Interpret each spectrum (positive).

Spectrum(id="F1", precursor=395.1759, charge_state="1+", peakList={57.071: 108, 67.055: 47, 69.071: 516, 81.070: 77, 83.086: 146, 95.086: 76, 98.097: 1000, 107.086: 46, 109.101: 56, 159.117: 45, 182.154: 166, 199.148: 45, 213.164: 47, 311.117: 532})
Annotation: Small ions: 109.101 C8H13+, 98.097 C6H12N+, 95.086 C7H11+, 83.086 C6H11+, 81.070 C6H9+, 69.071 C5H9+, 57.071 C4H9+. tR 8.2 min.

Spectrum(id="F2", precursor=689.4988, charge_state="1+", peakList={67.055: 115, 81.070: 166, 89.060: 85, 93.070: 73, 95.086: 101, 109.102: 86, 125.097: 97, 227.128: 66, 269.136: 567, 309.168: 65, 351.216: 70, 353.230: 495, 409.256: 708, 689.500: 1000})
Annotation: Small ions: 125.097 C8H13O+, 109.102 C8H13+, 95.086 C7H11+, 93.070 C7H9+, 89.060 C4H9O2+, 81.070 C6H9+, 67.055 C5H7+. tR 8.2 min.

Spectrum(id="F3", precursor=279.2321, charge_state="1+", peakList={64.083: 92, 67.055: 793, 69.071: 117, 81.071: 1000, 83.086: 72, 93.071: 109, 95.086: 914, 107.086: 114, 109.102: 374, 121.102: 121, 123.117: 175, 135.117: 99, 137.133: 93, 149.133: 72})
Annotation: Small ions: 149.133 C11H17+, 137.133 C10H17+, 135.117 C10H15+, 123.117 C9H15+, 109.102 C8H13+, 107.086 C8H11+, 95.086 C7H11+, 93.071 C7H9+, 83.086 C6H11+, 81.071 C6H9+. tR 8.2 min.

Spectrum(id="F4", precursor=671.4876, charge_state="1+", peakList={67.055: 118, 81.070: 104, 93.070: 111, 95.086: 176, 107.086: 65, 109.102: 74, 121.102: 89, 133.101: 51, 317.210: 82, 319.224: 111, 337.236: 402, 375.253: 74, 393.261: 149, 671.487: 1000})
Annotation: Small ions: 133.101 C10H13+, 109.102 C8H13+, 107.086 C8H11+, 95.086 C7H11+, 93.070 C7H9+, 81.070 C6H9+, 67.055 C5H7+. tR 8.2 min.

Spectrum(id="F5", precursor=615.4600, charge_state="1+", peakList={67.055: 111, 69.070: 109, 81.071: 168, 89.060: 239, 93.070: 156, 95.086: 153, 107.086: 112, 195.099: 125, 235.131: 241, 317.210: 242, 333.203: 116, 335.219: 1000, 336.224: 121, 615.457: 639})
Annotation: Small ions: 107.086 C8H11+, 95.086 C7H11+, 93.070 C7H9+, 89.060 C4H9O2+, 81.071 C6H9+, 69.070 C5H9+, 67.055 C5H7+. Often a marker: 89.060 (polyethylene glycol unit); isomers are possible. tR 8.2 min.

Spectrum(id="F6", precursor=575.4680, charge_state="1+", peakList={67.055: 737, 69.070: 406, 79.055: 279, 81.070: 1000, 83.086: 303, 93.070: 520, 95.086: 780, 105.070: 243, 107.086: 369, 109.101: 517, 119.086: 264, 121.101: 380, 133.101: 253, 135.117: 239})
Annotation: Small ions: 135.117 C10H15+, 133.101 C10H13+, 119.086 C9H11+, 109.101 C8H13+, 107.086 C8H11+, 105.070 C8H9+, 95.086 C7H11+, 93.070 C7H9+, 83.086 C6H11+, 81.070 C6H9+, 79.055 C6H7+, 69.070 C5H9+, 67.055 C5H7+. tR 8.3 min.

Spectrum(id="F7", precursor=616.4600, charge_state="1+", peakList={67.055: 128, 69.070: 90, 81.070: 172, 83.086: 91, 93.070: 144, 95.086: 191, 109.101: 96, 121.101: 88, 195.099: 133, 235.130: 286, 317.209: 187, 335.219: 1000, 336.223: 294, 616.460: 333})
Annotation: Small ions: 109.101 C8H13+, 95.086 C7H11+, 93.070 C7H9+, 83.086 C6H11+, 81.070 C6H9+, 69.070 C5H9+, 67.055 C5H7+. tR 8.3 min.

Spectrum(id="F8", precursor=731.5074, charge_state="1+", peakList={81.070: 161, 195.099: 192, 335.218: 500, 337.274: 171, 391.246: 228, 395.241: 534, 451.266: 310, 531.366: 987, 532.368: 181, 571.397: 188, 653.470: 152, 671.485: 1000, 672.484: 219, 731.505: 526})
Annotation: Small ions: 81.070 C6H9+. tR 8.3 min.

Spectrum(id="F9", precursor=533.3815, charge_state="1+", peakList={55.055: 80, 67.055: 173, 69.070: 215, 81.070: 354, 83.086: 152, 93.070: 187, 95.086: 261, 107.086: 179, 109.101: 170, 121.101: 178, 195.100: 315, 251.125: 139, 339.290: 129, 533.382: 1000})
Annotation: Small ions: 109.101 C8H13+, 107.086 C8H11+, 95.086 C7H11+, 93.070 C7H9+, 83.086 C6H11+, 81.070 C6H9+, 69.070 C5H9+, 67.055 C5H7+, 55.055 C4H7+. tR 8.3 min.

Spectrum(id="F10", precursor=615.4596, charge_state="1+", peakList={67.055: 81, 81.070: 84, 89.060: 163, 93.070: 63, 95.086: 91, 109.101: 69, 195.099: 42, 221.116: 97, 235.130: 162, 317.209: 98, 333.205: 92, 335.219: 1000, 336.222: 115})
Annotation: Small ions: 109.101 C8H13+, 95.086 C7H11+, 93.070 C7H9+, 89.060 C4H9O2+, 81.070 C6H9+, 67.055 C5H7+. Often a marker: 89.060 (polyethylene glycol unit); isomers are possible. tR 8.3 min.

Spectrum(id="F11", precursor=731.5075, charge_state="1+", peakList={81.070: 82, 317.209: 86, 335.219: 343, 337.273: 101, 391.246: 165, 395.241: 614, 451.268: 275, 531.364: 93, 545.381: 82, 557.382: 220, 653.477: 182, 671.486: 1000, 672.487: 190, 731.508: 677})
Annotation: Small ions: 81.070 C6H9+. tR 8.3 min.

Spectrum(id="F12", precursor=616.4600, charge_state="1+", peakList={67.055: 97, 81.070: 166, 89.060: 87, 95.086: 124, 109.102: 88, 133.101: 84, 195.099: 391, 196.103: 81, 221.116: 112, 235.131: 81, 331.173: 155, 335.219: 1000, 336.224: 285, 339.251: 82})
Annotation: Best ion formula, uncertain: C36H64NaO6+. The selected precursor is its M+1 isotope peak. Estimated probability 0.60. tR 8.3 min.

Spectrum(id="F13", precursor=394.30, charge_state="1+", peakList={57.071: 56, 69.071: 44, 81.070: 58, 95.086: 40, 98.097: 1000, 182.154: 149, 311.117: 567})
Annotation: Small ions: 98.097 C6H12N+, 81.070 C6H9+, 57.071 C4H9+. tR 8.3 min.

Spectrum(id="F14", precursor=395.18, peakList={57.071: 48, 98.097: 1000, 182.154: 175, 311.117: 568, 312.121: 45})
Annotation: Small ions: 98.097 C6H12N+. tR 8.3 min.

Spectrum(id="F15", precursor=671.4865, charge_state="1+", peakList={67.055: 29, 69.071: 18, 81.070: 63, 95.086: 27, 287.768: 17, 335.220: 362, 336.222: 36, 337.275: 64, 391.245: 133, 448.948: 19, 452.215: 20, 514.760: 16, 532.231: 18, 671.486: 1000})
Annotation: Small ions: 95.086 C7H11+, 81.070 C6H9+, 69.071 C5H9+, 67.055 C5H7+. tR 8.4 min.

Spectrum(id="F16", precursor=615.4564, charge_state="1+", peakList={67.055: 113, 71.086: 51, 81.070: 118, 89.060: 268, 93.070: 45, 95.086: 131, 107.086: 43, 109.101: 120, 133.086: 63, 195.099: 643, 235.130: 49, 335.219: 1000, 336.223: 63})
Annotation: Small ions: 133.086 C6H13O3+, 109.101 C8H13+, 95.086 C7H11+, 89.060 C4H9O2+, 81.070 C6H9+, 71.086 C5H11+, 67.055 C5H7+. Often a marker: 89.060 (polyethylene glycol unit); isomers are possible. tR 8.4 min.

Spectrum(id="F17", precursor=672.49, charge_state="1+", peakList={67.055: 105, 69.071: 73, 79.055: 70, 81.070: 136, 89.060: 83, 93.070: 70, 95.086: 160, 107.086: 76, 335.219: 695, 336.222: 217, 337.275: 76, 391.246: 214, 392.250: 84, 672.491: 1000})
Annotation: Small ions: 107.086 C8H11+, 95.086 C7H11+, 93.070 C7H9+, 89.060 C4H9O2+, 81.070 C6H9+, 79.055 C6H7+, 69.071 C5H9+, 67.055 C5H7+. tR 8.4 min.

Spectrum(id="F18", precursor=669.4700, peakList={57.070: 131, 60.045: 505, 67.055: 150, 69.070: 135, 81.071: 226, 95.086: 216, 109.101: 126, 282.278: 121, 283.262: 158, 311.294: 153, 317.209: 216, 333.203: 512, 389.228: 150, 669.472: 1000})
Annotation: Small ions: 109.101 C8H13+, 95.086 C7H11+, 81.071 C6H9+, 69.070 C5H9+, 67.055 C5H7+, 60.045 C2H6NO+, 57.070 C4H9+. tR 8.4 min.

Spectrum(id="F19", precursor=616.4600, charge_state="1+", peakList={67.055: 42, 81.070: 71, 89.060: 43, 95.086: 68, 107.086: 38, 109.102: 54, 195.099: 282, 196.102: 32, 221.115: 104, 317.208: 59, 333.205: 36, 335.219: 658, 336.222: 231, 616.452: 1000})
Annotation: Small ions: 109.102 C8H13+, 107.086 C8H11+, 95.086 C7H11+, 89.060 C4H9O2+, 81.070 C6H9+, 67.055 C5H7+. tR 8.4 min.

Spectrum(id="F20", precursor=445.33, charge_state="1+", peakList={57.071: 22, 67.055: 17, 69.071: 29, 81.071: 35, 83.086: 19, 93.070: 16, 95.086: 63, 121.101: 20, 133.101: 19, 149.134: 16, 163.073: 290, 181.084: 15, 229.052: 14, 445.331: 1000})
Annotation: Small ions: 133.101 C10H13+, 95.086 C7H11+, 93.070 C7H9+, 83.086 C6H11+, 81.071 C6H9+, 69.071 C5H9+, 67.055 C5H7+, 57.071 C4H9+. tR 8.4 min.

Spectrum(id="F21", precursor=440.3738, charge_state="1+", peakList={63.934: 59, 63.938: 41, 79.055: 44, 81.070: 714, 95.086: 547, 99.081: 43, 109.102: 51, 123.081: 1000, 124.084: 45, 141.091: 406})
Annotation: Small ions: 123.081 C8H11O+, 109.102 C8H13+, 95.086 C7H11+, 81.070 C6H9+. tR 8.4 min.

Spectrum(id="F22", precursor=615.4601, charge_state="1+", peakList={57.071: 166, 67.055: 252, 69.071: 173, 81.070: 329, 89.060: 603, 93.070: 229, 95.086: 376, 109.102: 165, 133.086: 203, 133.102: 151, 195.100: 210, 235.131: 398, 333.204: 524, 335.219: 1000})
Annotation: Small ions: 133.102 C10H13+, 133.086 C6H13O3+, 109.102 C8H13+, 95.086 C7H11+, 93.070 C7H9+, 89.060 C4H9O2+, 81.070 C6H9+, 69.071 C5H9+, 67.055 C5H7+, 57.071 C4H9+. Often a marker: 133.086 (polyethylene glycol unit), 89.060 (polyethylene glycol unit); isomers are possible. tR 8.4 min.

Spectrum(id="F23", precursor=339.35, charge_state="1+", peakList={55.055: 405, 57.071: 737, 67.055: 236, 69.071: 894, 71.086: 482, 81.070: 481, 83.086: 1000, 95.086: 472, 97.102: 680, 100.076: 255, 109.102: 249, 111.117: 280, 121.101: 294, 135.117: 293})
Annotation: Small ions: 135.117 C10H15+, 111.117 C8H15+, 109.102 C8H13+, 100.076 C5H10NO+, 97.102 C7H13+, 95.086 C7H11+, 83.086 C6H11+, 81.070 C6H9+, 71.086 C5H11+, 69.071 C5H9+, 67.055 C5H7+, 57.071 C4H9+, 55.055 C4H7+. tR 8.4 min.

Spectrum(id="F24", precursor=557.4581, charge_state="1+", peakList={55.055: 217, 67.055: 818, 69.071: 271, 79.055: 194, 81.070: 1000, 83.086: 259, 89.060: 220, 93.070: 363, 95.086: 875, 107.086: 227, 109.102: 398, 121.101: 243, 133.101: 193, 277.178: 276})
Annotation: Small ions: 133.101 C10H13+, 109.102 C8H13+, 107.086 C8H11+, 95.086 C7H11+, 93.070 C7H9+, 89.060 C4H9O2+, 83.086 C6H11+, 81.070 C6H9+, 79.055 C6H7+, 69.071 C5H9+, 67.055 C5H7+, 55.055 C4H7+. Often a marker: 89.060 (polyethylene glycol unit); isomers are possible. tR 8.4 min.

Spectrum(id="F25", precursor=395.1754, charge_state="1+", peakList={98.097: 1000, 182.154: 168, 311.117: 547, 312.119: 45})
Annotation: Small ions: 98.097 C6H12N+. tR 8.4 min.

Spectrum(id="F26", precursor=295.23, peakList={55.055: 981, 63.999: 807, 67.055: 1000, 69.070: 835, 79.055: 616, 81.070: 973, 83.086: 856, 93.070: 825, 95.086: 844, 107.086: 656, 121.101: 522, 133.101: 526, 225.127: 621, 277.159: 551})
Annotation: Small ions: 95.086 C7H11+, 93.070 C7H9+, 83.086 C6H11+, 81.070 C6H9+, 79.055 C6H7+, 69.070 C5H9+, 67.055 C5H7+, 55.055 C4H7+. tR 8.5 min.

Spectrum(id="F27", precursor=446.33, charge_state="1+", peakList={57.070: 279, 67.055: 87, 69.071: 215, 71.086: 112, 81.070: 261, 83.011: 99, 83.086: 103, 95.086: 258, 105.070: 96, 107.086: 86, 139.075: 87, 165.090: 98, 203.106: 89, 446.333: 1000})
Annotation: Small ions: 107.086 C8H11+, 105.070 C8H9+, 95.086 C7H11+, 83.086 C6H11+, 81.070 C6H9+, 71.086 C5H11+, 69.071 C5H9+, 67.055 C5H7+, 57.070 C4H9+. tR 8.5 min.

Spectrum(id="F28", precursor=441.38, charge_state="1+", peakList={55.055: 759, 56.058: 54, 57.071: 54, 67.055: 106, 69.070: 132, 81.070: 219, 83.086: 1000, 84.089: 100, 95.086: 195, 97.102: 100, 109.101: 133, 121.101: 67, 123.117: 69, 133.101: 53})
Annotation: Small ions: 133.101 C10H13+, 123.117 C9H15+, 109.101 C8H13+, 97.102 C7H13+, 95.086 C7H11+, 83.086 C6H11+, 81.070 C6H9+, 69.070 C5H9+, 67.055 C5H7+, 57.071 C4H9+, 55.055 C4H7+. tR 8.5 min.

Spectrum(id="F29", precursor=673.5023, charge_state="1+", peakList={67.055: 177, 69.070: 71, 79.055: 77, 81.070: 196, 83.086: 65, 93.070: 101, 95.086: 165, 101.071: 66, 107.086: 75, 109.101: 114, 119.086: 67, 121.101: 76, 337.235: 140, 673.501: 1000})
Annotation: Small ions: 119.086 C9H11+, 109.101 C8H13+, 107.086 C8H11+, 101.071 C4H9N2O+, 95.086 C7H11+, 93.070 C7H9+, 83.086 C6H11+, 81.070 C6H9+, 79.055 C6H7+, 69.070 C5H9+, 67.055 C5H7+. tR 8.5 min.

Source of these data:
Species: Euphorbiaceae
MS platform: Q-Exactive Plus
Preparation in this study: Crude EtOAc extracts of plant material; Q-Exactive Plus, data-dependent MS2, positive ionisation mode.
Material: plant crude extract
Method: Q-Exactive Plus, ddMS2, positive mode
Setting: New Caledonia
Extract: ethyl acetate
Title: New Caledonian Euphorbiaceae part1
